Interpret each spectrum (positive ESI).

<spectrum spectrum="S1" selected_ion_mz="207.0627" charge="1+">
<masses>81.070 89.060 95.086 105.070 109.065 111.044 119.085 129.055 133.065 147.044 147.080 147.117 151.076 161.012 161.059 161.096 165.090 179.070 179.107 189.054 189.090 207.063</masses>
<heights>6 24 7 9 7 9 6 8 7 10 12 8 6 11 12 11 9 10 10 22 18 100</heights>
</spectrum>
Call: The ion is C9H12NaO4+. Another ion of the same compound would help confirm this. Observed at 211 s.

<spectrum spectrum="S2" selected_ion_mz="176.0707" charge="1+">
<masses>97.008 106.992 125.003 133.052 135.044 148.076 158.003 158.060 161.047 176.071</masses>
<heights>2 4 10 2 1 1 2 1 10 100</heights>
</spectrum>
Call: C10H10NO2+; most likely C10H9NO2 as [M+H]+. No structure assigned. Observed at 129 s.

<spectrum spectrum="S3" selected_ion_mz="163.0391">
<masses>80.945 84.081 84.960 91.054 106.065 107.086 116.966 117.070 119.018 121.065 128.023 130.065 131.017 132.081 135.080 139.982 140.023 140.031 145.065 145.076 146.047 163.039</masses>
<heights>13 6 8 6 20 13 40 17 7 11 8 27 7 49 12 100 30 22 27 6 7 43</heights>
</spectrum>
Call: Tentative composition C9H7O3+. Some main peaks are unassigned, so the spectrum may be mixed. Observed at 56 s.

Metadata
Source given for the study: environmental samples
Acquired on: Q Exactive
Preparation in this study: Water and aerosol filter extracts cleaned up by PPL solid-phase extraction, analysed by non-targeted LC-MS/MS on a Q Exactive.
Material: aerosol filter extract
Study: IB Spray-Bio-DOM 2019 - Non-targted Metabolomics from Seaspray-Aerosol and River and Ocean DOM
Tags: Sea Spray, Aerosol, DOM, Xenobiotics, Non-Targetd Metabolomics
